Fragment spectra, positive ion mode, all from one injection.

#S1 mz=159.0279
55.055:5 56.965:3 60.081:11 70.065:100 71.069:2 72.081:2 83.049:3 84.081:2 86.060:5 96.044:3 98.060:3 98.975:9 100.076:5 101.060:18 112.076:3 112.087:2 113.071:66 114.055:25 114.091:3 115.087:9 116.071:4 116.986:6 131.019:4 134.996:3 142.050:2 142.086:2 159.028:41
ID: Unassigned. RT 0.3 min.

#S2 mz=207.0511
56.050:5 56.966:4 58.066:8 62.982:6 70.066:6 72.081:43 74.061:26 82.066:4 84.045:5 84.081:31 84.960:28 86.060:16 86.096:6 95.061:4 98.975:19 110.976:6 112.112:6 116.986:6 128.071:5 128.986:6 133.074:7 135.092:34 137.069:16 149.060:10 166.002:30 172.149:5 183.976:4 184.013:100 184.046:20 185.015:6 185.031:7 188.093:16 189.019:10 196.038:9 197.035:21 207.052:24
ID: Low-mass fragments fit 128.071 C6H10NO2+, 86.096 C5H12N+, 86.060 C4H8NO+, 84.081 C5H10N+, 56.050 C3H6N+. Possible markers: 84.081 (lysine or pipecolate immonium). RT 0.3 min.

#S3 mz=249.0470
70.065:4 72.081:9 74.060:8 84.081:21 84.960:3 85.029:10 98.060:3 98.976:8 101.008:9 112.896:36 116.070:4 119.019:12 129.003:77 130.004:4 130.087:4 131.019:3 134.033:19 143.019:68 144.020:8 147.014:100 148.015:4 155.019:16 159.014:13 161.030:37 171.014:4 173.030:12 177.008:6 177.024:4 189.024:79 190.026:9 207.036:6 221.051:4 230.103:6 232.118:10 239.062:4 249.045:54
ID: Low-mass fragments fit 85.029 C4H5O2+, 74.060 C3H8NO+. RT 0.3 min.

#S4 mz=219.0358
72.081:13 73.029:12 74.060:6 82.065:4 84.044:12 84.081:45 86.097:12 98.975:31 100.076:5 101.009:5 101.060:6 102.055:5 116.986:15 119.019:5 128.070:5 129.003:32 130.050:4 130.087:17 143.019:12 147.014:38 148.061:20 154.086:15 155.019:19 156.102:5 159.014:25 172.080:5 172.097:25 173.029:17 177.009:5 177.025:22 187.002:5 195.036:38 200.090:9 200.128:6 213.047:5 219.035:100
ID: Neutral losses: C2H2O to 177.025, CH2O2 to 173.029, C2H4O2 to 159.014, CH2O2 + H2O to 155.019. Low-mass fragments fit 84.044 C4H6NO+. Possible markers: 84.044 (glutamate or glutamine fragment). RT 0.3 min.

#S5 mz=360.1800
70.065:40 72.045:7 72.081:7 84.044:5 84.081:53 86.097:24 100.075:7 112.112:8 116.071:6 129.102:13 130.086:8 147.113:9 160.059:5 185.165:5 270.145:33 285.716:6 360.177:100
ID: Low-mass fragments fit 147.113 C6H15N2O2+, 130.086 C6H12NO2+, 129.102 C6H13N2O+, 116.071 C5H10NO2+, 112.112 C7H14N+, 86.097 C5H12N+, 84.081 C5H10N+, 84.044 C4H6NO+, 72.081 C4H10N+, 72.045 C3H6NO+, 70.065 C4H8N+. Possible markers: 86.097 (leucine or isoleucine immonium), 84.081 (lysine or pipecolate immonium), 70.065 (proline immonium). RT 0.3 min.

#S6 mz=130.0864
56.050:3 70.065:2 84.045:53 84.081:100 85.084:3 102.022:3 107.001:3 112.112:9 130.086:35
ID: [M+H]+ of C6H11NO2; best candidate, uncertain: Pipecolic acid, O=C(O)C1CCCCN1. Estimated probability 0.70. RT 0.2 min.
Peaks: 84.045: C4H6NO+; 84.081: C5H10N+; 130.086: C6H12NO2+ precursor
Chance of each structure for C6H11NO2 [M+H]+: Pipecolic acid, O=C(O)C1CCCCN1 (0.70); something else (0.30)

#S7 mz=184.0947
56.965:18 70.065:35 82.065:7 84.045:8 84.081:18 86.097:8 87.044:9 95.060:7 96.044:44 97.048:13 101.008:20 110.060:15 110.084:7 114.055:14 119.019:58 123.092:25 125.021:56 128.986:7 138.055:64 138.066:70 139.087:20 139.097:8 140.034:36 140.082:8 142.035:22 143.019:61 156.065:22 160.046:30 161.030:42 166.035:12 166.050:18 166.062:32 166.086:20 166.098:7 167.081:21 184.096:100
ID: Neutral losses: C3H9N to 125.021. Low-mass fragments fit 140.082 C6H10N3O+, 139.097 C6H11N4+, 139.087 C7H11N2O+, 138.066 C6H8N3O+, 138.055 C7H8NO2+, 114.055 C5H8NO2+, 87.044 C4H7O2+, 86.097 C5H12N+, 84.081 C5H10N+, 70.065 C4H8N+. Possible markers: 84.081 (lysine or pipecolate immonium), 70.065 (proline immonium). RT 0.3 min.

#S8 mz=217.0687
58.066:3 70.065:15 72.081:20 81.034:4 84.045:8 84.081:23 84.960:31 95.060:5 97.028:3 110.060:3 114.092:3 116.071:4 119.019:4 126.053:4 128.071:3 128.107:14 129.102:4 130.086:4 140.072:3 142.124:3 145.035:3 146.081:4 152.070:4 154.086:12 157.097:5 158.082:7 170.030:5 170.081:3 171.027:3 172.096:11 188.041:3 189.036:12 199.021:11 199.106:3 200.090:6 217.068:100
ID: Neutral losses: C2H6O to 171.027. Low-mass fragments fit 95.060 C5H7N2+, 84.045 C4H6NO+, 81.034 C5H5O+, 70.065 C4H8N+, 58.066 C3H8N+. Possible markers: 84.045 (glutamate or glutamine fragment), 70.065 (proline immonium). RT 0.3 min.

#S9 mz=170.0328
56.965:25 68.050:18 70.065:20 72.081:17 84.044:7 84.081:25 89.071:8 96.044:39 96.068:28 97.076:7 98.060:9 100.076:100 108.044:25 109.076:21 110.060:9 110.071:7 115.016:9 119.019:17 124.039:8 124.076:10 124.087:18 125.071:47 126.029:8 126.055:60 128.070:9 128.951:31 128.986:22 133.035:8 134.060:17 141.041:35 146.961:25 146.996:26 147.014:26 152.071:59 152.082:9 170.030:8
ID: Reads as inorganic or metal-containing ion. This scan alone may not settle the call. Estimated probability 0.78. RT 0.3 min.

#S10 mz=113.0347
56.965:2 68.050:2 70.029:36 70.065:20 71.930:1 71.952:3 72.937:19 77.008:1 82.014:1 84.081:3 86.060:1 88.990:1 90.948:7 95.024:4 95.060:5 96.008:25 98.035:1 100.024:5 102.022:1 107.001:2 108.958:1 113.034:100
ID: [M+H]+ of C4H4N2O2, probably Uracil, O=c1cc[nH]c(=O)[nH]1. Class: Diazines. Estimated probability 0.79. RT 0.3 min.
Peaks: 70.029: C3H4NO+; 95.024: C4H3N2O+; 96.008: C4H2NO2+; 113.034: C4H5N2O2+ precursor
Chance of each structure for C4H4N2O2 [M+H]+: Uracil, O=c1cc[nH]c(=O)[nH]1 (0.79); something else (0.21)

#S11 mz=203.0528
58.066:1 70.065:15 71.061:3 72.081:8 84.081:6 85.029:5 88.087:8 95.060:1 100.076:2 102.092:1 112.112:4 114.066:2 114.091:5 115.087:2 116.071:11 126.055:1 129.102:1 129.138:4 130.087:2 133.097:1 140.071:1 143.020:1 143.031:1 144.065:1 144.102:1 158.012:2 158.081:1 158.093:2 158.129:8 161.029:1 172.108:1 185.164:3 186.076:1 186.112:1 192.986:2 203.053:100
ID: Low-mass fragments fit 126.055 C6H8NO2+, 95.060 C5H7N2+, 71.061 C3H7N2+. RT 0.3 min.

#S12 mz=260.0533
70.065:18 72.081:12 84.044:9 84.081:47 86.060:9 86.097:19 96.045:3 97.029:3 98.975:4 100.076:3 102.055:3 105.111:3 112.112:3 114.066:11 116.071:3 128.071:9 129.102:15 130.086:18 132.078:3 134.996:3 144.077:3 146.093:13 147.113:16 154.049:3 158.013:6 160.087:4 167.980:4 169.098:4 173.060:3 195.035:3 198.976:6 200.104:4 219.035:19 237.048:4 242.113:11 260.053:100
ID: Tentative composition C6H15NO8P+. The call may need more than this one scan. Estimated probability 0.54. RT 0.3 min.
Peaks: 70.065: C4H8N+; 72.081: C4H10N+; 84.044: C4H6NO+; 84.081: C5H10N+; 86.060: C4H8NO+; 86.097: C5H12N+; 96.045: C5H6NO+; 97.029: C5H5O2+; 100.076: C5H10NO+; 102.055: C4H8NO2+; 128.071: C6H10NO2+; 130.086: C6H12NO2+; 260.053: C6H15NO8P+ precursor
Chance of each structure for C6H14NO8P [M+H]+: glycero-3-phosphoserine, NC(COP(=O)(O)OCC(O)CO)C(=O)O (0.33); something else (0.67)

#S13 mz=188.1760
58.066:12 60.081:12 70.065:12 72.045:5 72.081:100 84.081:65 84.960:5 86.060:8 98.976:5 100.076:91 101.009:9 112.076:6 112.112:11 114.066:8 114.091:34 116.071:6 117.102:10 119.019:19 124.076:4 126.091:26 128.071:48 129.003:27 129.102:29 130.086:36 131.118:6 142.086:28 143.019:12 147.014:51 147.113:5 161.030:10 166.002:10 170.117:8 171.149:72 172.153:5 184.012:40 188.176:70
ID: [M+H]+ of C9H21N3O; best candidate, uncertain: N1-Acetylspermidine, CC(=O)NCCCNCCCCN. Class: Carboximidic acids and derivatives. Estimated probability 0.55. RT 0.3 min.
Peaks: 58.066: C3H8N+; 60.081: C3H10N+; 70.065: C4H8N+; 72.045: C3H6NO+; 72.081: C4H10N+; 84.081: C5H10N+; 86.060: C4H8NO+; 100.076: C5H10NO+; 112.112: C7H14N+; 114.091: C6H12NO+; 117.102: C5H13N2O+; 129.102: C6H13N2O+; 131.118: C6H15N2O+; 171.149: C9H19N2O+; 188.176: C9H22N3O+ precursor
Chance of each structure for C9H21N3O [M+H]+: N1-Acetylspermidine, CC(=O)NCCCNCCCCN (0.55); N8-Acetylspermidine, CC(=O)NCCCCNCCCN (0.05); something else (0.40)

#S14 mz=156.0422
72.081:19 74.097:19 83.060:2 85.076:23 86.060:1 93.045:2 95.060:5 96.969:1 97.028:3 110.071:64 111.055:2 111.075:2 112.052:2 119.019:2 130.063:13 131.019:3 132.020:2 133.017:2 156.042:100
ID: Reads as inorganic or metal-containing ion. This scan alone may not settle the call. Estimated probability 0.78. RT 0.2 min.

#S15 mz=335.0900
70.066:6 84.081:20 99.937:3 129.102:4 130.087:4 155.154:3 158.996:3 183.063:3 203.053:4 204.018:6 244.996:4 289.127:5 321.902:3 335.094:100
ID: Low-mass fragments fit 130.087 C6H12NO2+, 84.081 C5H10N+, 70.066 C4H8N+. Possible markers: 84.081 (lysine or pipecolate immonium), 70.066 (proline immonium). Ranked ion formulas (unconfirmed): C12H19N2O7S+ (score 0.17, explains 60%). RT 0.3 min.

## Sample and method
Species: Rattus norvegicus
MS platform: Q Exactive
Study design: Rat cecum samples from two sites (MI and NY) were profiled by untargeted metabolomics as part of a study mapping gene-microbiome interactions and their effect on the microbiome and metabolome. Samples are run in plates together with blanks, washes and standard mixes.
Extract: 50% MeOH
Setting: site MI
Method: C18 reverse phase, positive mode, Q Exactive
Material: cecum
Study: CMI - SEED - Cecum Metabolomics
